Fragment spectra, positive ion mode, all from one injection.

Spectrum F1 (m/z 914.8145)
285.298 2
303.332 3
339.290 3
563.526 12
565.607 3
575.521 2
577.559 40 C41H71N+•
589.568 5
591.560 40
601.567 5
603.594 18
613.566 6
615.556 41 C37H75O6+
617.590 12
627.553 9
629.567 9
641.587 32 C43H77O3+
643.586 11 C39H79O6+
655.611 3
879.795 18
897.832 100
-> Ion formula probably C58H108NO6+. Eluted at 28.2 min.

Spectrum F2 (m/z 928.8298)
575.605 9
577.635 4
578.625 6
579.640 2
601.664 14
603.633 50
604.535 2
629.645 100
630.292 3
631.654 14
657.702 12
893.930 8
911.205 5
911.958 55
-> Ion formula probably C59H110NO6+. Eluted at 28.3 min.

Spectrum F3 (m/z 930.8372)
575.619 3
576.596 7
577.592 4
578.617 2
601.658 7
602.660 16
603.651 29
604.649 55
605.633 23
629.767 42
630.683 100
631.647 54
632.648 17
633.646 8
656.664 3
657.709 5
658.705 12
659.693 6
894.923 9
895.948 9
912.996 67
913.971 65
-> Ion formula probably C59H110NO6+. What was isolated is the M+2 isotope of that ion. Eluted at 28.3 min.

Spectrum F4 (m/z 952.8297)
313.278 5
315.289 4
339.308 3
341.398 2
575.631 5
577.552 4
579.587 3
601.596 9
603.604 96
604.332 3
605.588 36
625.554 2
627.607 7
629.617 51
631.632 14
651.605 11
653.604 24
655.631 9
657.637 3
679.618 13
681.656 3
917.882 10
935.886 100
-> Ion formula probably C61H110NO6+. Eluted at 28.3 min.

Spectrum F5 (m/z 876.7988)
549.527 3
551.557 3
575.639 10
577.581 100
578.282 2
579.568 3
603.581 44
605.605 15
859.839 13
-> Ion formula probably C55H106NO6+. A better scan would help confirm this. Eluted at 28.3 min.

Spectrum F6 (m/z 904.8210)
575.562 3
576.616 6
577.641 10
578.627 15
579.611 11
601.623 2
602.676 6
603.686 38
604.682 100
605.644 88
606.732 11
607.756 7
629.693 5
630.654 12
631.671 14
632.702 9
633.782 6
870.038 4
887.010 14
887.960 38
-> Ion formula probably C57H108NO6+. What was isolated is the M+2 isotope of that ion. Eluted at 28.3 min.

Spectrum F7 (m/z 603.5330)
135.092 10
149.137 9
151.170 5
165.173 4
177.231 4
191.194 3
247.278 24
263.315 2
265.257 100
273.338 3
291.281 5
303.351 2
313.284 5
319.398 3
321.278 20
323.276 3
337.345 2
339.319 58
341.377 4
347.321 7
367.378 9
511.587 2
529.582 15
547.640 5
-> Ion formula probably C39H71O4+. A better scan would help confirm this. Eluted at 28.3 min.

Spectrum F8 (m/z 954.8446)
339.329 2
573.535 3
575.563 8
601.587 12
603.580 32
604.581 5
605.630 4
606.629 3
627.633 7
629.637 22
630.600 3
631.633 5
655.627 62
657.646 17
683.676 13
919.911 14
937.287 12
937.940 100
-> Ion formula probably C61H112NO6+. A better scan would help confirm this. Eluted at 28.3 min.

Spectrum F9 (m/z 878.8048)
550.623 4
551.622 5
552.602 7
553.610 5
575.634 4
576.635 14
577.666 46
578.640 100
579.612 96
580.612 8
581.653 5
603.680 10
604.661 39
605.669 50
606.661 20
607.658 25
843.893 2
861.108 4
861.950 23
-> Ion formula probably C55H106NO6+. What was isolated is the M+2 isotope of that ion. Eluted at 28.4 min.

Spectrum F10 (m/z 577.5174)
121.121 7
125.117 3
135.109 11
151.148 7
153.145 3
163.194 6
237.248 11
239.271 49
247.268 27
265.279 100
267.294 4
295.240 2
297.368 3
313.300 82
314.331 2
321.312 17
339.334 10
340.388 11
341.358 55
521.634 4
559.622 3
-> Ion formula C37H69O4+; adduct and structure open. A better scan would help confirm this. Eluted at 28.4 min.

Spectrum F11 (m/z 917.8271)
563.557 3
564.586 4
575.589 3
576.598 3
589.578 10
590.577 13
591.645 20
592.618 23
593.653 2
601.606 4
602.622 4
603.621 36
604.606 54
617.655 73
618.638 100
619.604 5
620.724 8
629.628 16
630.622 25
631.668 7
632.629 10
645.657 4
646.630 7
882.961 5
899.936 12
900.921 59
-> Ion formula probably C57H109N2O6+. This ion alone may not settle the call. Eluted at 28.4 min.

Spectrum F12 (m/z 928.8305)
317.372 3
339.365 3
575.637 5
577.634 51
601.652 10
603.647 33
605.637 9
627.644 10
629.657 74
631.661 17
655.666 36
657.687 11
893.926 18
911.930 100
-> Ion formula probably C59H110NO6+. A better scan would help confirm this. Eluted at 28.4 min.

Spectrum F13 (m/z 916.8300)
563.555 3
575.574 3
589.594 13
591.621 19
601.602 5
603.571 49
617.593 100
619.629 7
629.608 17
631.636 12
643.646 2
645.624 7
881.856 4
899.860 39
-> Ion formula probably C58H110NO6+. Eluted at 28.4 min.

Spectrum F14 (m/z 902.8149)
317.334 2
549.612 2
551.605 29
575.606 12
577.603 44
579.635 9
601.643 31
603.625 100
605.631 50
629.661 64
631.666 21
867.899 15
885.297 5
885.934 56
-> Ion formula C57H108NO6+; adduct and structure open. Eluted at 28.5 min.

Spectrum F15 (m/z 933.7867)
95.085 2 C7H11+
97.101 1 C7H13+
109.101 1 C8H13+
121.101 1 C9H13+
123.117 1 C9H15+
135.117 1 C10H15+
239.237 1 C16H31O+
265.253 1 C18H33O+
357.277 1 C22H38NaO2+
577.520 8 C37H69O4+
578.523 2
599.502 8
600.506 2
601.521 1 C39H69O4+
603.536 1 C39H71O4+
605.552 1 C39H73O4+
623.504 1 C41H67O4+
625.518 2
626.523 1
627.535 3
628.538 1
629.552 8 C41H73O4+
630.555 2
631.567 1 C41H75O4+
649.518 3 C41H70NaO4+
650.519 1
651.533 12
652.537 4
653.549 1
655.567 5 C43H75O4+
656.572 2
657.582 1
677.549 9 C43H74NaO4+
678.553 3
679.566 1
933.790 100 precursor
-> Likely formula C59H106O6 ([M+Na]+, ion C59H106NaO6+). Class: Glycerolipids. Eluted at 28.5 min.

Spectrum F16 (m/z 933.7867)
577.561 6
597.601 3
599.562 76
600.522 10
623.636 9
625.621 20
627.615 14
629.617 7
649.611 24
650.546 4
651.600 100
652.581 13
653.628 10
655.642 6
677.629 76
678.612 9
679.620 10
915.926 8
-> Ion formula probably C59H106NaO6+. A better scan would help confirm this. Eluted at 28.5 min.

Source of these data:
Organism or sample type: Homo sapiens
Mass spectrometer: LTQ Orbitrap Velos
Preparation in this study: Lipids extracted from cell monolayers by chloroform/methanol (MPLEx); lipid phase analysed by LC-MS/MS on an LTQ Orbitrap Velos, positive mode.
Sample metadata: time: 72 h; method: lipidomics LC-MS/MS positive mode, LTQ Orbitrap Velos; treatment: mock infection (no virus); extract: chloroform/methanol lipid phase (MPLEx); material: hepatocarcinoma cell line cells
Study: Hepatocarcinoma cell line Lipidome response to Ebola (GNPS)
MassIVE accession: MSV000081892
